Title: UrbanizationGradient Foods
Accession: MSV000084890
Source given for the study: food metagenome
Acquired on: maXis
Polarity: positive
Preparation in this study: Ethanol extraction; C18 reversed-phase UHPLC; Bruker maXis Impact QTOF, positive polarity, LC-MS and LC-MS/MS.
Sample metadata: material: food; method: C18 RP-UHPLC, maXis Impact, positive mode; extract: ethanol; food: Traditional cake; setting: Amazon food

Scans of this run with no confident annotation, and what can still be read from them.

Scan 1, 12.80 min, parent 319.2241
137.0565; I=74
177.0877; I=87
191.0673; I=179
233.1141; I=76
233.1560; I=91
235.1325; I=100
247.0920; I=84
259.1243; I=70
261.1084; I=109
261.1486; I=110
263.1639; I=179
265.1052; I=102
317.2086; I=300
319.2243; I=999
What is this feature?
Ion formula probably C18H32NaO3+. A better scan would help confirm this.

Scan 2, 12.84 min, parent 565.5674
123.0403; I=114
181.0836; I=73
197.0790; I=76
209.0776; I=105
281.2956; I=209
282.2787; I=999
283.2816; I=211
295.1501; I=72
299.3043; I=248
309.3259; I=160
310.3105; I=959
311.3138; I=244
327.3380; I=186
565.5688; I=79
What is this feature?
Ion formula probably C36H73N2O2+. A better scan would help confirm this.

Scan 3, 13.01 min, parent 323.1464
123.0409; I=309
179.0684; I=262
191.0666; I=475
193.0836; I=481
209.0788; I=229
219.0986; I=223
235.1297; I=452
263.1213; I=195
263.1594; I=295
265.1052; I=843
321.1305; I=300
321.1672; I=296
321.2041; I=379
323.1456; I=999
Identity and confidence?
Ion formula probably C15H24NaO6+. A better scan would help confirm this.

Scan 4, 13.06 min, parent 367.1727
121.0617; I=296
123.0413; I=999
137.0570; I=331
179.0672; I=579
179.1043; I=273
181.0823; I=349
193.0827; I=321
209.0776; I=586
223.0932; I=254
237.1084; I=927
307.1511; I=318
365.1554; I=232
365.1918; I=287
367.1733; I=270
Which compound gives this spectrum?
Ion formula probably C17H28NaO7+. The call may need more than this one scan. Confidence 0.68.
Peak assignments: 367.1733 precursor | 307.1511 C15H24NaO5+ loss of C2H4O2 | 237.1084 C11H18NaO4+ loss of C6H10O3 | 223.0932 C10H16NaO4+ loss of C7H12O3 | 209.0776 C9H14NaO4+ loss of C8H14O3 | 193.0827 C9H14NaO3+ loss of C8H14O4 | 181.0823 C8H14NaO3+ loss of C9H14O4 | 179.1043 C9H16NaO2+ loss of C8H12O5 | 179.0672 C8H12NaO3+ loss of C9H16O4 | 137.0570 C6H10NaO2+ | 121.0617 C6H10NaO+

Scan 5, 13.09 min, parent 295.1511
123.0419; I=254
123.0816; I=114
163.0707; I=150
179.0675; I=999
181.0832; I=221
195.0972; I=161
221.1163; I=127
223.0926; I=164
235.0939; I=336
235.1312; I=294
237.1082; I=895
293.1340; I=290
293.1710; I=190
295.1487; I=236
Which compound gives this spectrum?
Ion formula probably C14H24NaO5+. Confidence 0.80.
Chance of each structure for C14H24O5 [M+Na]+: 1,2-bis[(4S)-2,2-dimethyl-1,3-dioxolan-4-yl]but-3-en-2-ol, C=CC(O)(CC1COC(C)(C)O1)C1COC(C)(C)O1 (0.16) | not listed (0.84)
Peak assignments: 295.1487 precursor | 237.1082 C11H18NaO4+ loss of C3H6O | 235.1312 C14H19O3+ loss of H5NaO2 | 235.0939 C11H16NaO4+ loss of C3H8O | 223.0926 C10H16NaO4+ loss of C4H8O | 221.1163 C13H17O3+ loss of CH7NaO2 | 181.0832 C8H14NaO3+ loss of C6H10O2 | 179.0675 C8H12NaO3+ loss of C6H12O2

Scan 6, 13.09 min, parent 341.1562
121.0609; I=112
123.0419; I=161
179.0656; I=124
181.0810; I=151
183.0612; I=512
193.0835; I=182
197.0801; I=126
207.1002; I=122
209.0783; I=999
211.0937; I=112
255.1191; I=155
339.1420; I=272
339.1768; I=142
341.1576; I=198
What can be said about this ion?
Ion formula probably C15H26NaO7+. Another ion of the same compound would help confirm this. Confidence 0.76.
Peak assignments: 341.1576 precursor | 255.1191 C11H20NaO5+ loss of C4H6O2 | 211.0937 C9H16NaO4+ loss of C6H10O3 | 209.0783 C9H14NaO4+ loss of C6H12O3 | 207.1002 C12H15O3+ loss of C3H11NaO4 | 197.0801 C10H13O4+ loss of C5H13NaO3 | 193.0835 C9H14NaO3+ loss of C6H12O4 | 183.0612 C7H12NaO4+ loss of C8H14O3 | 121.0609 C6H10NaO+

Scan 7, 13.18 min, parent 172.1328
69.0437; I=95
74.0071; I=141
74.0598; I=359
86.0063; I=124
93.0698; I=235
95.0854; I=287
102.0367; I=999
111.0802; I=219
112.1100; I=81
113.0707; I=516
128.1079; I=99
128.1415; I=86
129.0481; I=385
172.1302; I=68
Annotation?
Low-mass fragments fit 113.0707 C5H9N2O+, 111.0802 C7H11O+, 95.0854 C7H11+, 74.0598 C3H8NO+. Formula: undetermined. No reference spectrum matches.

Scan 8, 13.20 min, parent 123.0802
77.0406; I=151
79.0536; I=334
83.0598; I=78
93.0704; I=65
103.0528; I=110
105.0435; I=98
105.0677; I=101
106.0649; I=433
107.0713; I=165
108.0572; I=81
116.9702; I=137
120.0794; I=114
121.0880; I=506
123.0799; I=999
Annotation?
Low-mass fragments fit 83.0598 C4H7N2+, 79.0536 C6H7+. Formula: undetermined. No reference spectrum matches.

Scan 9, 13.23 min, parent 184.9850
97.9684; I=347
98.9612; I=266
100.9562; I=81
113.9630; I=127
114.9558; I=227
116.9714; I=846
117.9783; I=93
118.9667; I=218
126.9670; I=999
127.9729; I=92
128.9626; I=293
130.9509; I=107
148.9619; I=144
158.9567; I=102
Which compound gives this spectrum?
Likely inorganic or metal-containing ion. Confidence 0.80.

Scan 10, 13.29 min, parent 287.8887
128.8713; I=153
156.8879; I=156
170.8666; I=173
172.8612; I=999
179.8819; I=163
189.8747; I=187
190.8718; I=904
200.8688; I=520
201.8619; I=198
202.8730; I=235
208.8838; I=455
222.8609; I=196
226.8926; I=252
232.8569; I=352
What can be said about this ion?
Likely inorganic or metal-containing ion. Confidence 0.80.

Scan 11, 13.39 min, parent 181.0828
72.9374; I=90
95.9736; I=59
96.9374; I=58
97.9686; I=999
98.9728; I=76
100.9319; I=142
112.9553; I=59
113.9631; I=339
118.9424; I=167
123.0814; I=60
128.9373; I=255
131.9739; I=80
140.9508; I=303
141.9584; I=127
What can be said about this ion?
Likely inorganic or metal-containing ion. Confidence 0.80.

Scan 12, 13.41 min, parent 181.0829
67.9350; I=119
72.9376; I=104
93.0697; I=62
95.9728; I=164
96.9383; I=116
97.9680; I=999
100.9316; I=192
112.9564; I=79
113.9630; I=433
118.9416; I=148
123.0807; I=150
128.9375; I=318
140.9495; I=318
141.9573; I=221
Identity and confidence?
Likely inorganic or metal-containing ion. Confidence 0.80.
